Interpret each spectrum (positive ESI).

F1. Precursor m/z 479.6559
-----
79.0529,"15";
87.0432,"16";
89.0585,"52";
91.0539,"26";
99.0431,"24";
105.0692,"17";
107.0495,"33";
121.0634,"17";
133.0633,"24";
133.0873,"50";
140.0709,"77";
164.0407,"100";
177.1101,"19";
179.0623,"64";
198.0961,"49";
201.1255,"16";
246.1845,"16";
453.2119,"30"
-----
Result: Small ions: 140.0709 C7H10NO2+, 107.0495 C7H7O+, 91.0539 C7H7+. Commonly read as 91.0539 (benzyl or tropylium), though other structures fit. Retention time: 3.4 min.

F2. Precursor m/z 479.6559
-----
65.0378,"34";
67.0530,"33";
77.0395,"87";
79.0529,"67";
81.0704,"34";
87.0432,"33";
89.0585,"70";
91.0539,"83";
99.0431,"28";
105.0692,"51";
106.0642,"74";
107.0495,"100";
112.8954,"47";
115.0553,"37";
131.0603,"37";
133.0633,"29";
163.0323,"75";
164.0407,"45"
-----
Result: Small ions: 131.0603 C8H7N2+, 107.0495 C7H7O+, 91.0539 C7H7+. Commonly read as 91.0539 (benzyl or tropylium), though other structures fit. Retention time: 3.4 min.

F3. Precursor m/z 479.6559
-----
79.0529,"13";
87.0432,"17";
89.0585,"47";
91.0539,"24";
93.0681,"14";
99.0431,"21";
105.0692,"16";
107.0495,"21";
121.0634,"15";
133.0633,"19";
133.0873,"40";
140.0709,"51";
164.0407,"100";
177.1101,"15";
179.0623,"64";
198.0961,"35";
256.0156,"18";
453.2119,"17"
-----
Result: Small ions: 140.0709 C7H10NO2+, 107.0495 C7H7O+, 91.0539 C7H7+. Commonly read as 91.0539 (benzyl or tropylium), though other structures fit. Retention time: 3.4 min.

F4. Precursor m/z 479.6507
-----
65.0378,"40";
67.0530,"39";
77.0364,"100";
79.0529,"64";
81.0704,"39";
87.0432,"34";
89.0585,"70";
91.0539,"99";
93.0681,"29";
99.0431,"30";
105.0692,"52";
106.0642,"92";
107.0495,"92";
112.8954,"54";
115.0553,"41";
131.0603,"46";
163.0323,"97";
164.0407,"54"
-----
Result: Small ions: 131.0603 C8H7N2+, 107.0495 C7H7O+, 91.0539 C7H7+. Commonly read as 91.0539 (benzyl or tropylium), though other structures fit. Retention time: 3.4 min.

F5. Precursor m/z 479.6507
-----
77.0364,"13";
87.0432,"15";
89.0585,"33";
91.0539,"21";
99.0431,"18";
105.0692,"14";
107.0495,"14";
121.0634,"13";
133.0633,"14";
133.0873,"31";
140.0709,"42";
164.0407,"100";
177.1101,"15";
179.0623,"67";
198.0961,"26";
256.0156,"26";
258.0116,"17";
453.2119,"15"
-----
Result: Small ions: 140.0709 C7H10NO2+, 107.0495 C7H7O+, 91.0539 C7H7+. Commonly read as 91.0539 (benzyl or tropylium), though other structures fit. Retention time: 3.4 min.

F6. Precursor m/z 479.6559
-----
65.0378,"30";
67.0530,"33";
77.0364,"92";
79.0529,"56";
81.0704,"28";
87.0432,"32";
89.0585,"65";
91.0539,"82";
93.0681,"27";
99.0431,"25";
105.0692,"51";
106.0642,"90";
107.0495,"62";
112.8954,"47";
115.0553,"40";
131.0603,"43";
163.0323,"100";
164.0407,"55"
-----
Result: Small ions: 131.0603 C8H7N2+, 107.0495 C7H7O+, 91.0539 C7H7+. Commonly read as 91.0539 (benzyl or tropylium), though other structures fit. Retention time: 3.4 min.

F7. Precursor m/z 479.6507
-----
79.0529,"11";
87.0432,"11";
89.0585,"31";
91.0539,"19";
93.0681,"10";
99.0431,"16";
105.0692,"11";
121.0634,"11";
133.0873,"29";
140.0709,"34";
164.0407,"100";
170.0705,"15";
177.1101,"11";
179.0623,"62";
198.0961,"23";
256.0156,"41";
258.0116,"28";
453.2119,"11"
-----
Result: Small ions: 140.0709 C7H10NO2+, 91.0539 C7H7+. Commonly read as 91.0539 (benzyl or tropylium), though other structures fit. Retention time: 3.5 min.

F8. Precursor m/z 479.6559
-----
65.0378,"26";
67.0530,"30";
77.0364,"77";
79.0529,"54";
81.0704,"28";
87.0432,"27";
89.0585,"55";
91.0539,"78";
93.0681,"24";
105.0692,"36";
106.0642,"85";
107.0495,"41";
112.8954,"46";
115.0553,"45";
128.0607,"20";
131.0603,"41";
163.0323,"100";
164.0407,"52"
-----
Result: Small ions: 131.0603 C8H7N2+, 107.0495 C7H7O+, 91.0539 C7H7+. Commonly read as 91.0539 (benzyl or tropylium), though other structures fit. Retention time: 3.5 min.

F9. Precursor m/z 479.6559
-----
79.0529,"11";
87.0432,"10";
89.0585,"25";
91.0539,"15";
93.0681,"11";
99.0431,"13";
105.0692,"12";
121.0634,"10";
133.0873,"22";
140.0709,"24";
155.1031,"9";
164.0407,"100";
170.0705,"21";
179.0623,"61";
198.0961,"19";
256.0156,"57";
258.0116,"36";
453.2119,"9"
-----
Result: Small ions: 140.0709 C7H10NO2+, 91.0539 C7H7+. Retention time: 3.5 min.

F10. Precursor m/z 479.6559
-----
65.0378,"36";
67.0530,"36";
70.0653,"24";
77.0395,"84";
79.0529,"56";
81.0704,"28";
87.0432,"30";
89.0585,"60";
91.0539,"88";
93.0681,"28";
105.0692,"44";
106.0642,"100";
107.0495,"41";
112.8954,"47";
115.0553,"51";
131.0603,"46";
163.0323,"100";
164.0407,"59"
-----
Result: Small ions: 131.0603 C8H7N2+, 107.0495 C7H7O+, 91.0539 C7H7+, 70.0653 C4H8N+. Commonly read as 91.0539 (benzyl or tropylium), 70.0653 (proline immonium), though other structures fit. Retention time: 3.5 min.

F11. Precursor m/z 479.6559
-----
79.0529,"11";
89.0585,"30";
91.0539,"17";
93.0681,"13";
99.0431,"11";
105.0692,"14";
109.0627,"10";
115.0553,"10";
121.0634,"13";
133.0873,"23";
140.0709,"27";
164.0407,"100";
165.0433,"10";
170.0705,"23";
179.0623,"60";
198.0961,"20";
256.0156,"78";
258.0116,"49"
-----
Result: Small ions: 140.0709 C7H10NO2+, 91.0539 C7H7+. Commonly read as 91.0539 (benzyl or tropylium), though other structures fit. Retention time: 3.5 min.

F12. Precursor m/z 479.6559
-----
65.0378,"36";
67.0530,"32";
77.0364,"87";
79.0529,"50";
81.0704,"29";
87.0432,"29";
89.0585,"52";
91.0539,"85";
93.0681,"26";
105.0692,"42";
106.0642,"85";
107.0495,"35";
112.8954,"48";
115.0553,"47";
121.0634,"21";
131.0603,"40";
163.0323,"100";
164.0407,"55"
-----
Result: Small ions: 131.0603 C8H7N2+, 107.0495 C7H7O+, 91.0539 C7H7+. Commonly read as 91.0539 (benzyl or tropylium), though other structures fit. Retention time: 3.5 min.

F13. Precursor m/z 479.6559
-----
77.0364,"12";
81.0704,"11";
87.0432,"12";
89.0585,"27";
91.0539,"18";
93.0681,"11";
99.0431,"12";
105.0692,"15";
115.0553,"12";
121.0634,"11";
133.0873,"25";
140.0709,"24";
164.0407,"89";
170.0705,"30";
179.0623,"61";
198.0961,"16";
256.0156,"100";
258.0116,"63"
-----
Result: Small ions: 140.0709 C7H10NO2+, 91.0539 C7H7+. Commonly read as 91.0539 (benzyl or tropylium), though other structures fit. Retention time: 3.5 min.

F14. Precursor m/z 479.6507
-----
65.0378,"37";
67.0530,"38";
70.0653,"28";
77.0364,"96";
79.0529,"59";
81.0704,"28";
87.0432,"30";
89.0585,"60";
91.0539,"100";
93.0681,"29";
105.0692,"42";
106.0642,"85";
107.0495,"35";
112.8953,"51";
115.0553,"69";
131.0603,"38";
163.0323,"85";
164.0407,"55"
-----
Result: Small ions: 131.0603 C8H7N2+, 107.0495 C7H7O+, 91.0539 C7H7+, 70.0653 C4H8N+. Commonly read as 91.0539 (benzyl or tropylium), 70.0653 (proline immonium), though other structures fit. Retention time: 3.5 min.

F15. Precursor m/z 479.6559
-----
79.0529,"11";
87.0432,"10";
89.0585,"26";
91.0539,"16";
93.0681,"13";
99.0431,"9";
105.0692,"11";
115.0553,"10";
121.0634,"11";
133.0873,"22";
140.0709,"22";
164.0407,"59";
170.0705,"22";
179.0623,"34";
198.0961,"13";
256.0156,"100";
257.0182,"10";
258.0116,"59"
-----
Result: Small ions: 140.0709 C7H10NO2+, 91.0539 C7H7+. Commonly read as 91.0539 (benzyl or tropylium), though other structures fit. Retention time: 3.5 min.

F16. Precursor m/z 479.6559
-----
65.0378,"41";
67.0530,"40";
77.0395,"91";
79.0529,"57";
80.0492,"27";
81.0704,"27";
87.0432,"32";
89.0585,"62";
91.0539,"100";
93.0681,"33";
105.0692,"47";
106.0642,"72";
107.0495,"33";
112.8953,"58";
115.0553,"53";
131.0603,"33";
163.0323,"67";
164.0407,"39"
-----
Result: Small ions: 131.0603 C8H7N2+, 107.0495 C7H7O+, 91.0539 C7H7+, 80.0492 C5H6N+. Commonly read as 91.0539 (benzyl or tropylium), though other structures fit. Retention time: 3.5 min.

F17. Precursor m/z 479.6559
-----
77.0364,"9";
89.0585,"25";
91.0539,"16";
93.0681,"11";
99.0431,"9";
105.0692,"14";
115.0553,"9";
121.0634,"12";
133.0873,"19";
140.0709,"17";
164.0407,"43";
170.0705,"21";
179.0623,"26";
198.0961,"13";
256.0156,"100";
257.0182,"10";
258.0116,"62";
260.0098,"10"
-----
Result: Small ions: 140.0709 C7H10NO2+, 91.0539 C7H7+. Commonly read as 91.0539 (benzyl or tropylium), though other structures fit. Retention time: 3.5 min.

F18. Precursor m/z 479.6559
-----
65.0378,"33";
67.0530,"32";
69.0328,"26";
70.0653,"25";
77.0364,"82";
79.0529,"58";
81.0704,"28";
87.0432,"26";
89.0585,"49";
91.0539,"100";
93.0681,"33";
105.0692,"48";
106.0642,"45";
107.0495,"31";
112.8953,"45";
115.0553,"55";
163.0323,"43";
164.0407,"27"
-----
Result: Small ions: 107.0495 C7H7O+, 91.0539 C7H7+, 70.0653 C4H8N+. Commonly read as 91.0539 (benzyl or tropylium), 70.0653 (proline immonium), though other structures fit. Retention time: 3.5 min.

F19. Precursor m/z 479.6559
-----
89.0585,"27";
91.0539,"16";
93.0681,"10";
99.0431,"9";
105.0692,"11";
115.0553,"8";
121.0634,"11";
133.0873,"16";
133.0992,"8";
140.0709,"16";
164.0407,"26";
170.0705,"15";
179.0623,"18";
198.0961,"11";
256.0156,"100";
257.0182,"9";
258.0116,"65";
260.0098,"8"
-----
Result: Small ions: 140.0709 C7H10NO2+, 91.0539 C7H7+. Commonly read as 91.0539 (benzyl or tropylium), though other structures fit. Retention time: 3.5 min.

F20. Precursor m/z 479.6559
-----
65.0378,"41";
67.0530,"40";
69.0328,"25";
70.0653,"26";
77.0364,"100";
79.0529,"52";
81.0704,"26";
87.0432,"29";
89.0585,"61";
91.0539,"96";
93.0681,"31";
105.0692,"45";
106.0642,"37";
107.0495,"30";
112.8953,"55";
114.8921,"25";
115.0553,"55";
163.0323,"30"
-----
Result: Small ions: 107.0495 C7H7O+, 91.0539 C7H7+, 70.0653 C4H8N+. Commonly read as 91.0539 (benzyl or tropylium), 70.0653 (proline immonium), though other structures fit. Retention time: 3.5 min.

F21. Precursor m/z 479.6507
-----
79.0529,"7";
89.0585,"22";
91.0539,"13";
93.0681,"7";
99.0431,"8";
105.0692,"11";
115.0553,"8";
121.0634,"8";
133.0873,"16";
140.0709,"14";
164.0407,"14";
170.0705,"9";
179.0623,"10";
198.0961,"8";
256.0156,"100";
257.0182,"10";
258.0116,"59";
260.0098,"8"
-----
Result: Small ions: 140.0709 C7H10NO2+, 91.0539 C7H7+. Retention time: 3.5 min.

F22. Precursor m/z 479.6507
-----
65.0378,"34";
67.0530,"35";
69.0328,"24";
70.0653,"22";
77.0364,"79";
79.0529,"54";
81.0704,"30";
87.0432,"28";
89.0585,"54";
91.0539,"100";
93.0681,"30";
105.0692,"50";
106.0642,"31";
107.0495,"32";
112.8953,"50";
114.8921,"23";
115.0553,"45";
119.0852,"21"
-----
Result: Small ions: 119.0852 C9H11+, 107.0495 C7H7O+, 91.0539 C7H7+, 70.0653 C4H8N+. Commonly read as 91.0539 (benzyl or tropylium), 70.0653 (proline immonium), though other structures fit. Retention time: 3.5 min.

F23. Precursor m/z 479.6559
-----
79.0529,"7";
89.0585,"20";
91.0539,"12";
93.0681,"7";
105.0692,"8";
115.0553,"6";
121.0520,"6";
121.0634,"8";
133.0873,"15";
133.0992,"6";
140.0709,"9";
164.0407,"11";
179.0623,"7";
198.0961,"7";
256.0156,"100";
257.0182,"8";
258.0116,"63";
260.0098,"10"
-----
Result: Small ions: 140.0709 C7H10NO2+, 91.0539 C7H7+. Retention time: 3.5 min.

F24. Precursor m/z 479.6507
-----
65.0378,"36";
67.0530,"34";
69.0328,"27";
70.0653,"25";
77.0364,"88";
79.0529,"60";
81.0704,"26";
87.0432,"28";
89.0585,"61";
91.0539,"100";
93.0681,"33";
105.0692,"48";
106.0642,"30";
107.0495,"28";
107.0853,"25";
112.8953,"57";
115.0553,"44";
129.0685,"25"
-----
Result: Small ions: 107.0853 C8H11+, 107.0495 C7H7O+, 91.0539 C7H7+, 70.0653 C4H8N+. Commonly read as 91.0539 (benzyl or tropylium), 70.0653 (proline immonium), though other structures fit. Retention time: 3.5 min.

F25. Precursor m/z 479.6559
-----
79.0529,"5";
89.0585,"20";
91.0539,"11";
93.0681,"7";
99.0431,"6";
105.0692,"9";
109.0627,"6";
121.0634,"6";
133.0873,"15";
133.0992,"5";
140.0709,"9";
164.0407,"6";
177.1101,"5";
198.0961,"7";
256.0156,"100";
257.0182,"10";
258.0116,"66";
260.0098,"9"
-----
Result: Small ions: 140.0709 C7H10NO2+, 91.0539 C7H7+. Retention time: 3.5 min.

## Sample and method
Study organism: Water
Study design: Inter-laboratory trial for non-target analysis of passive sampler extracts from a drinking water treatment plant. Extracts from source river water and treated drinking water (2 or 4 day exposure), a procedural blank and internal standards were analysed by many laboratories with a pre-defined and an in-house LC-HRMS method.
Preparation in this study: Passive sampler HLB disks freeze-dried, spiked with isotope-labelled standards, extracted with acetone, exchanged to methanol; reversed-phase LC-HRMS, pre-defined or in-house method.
Method: in-house method, reversed-phase LC-HRMS
Material: river water passive sampler extract
MassIVE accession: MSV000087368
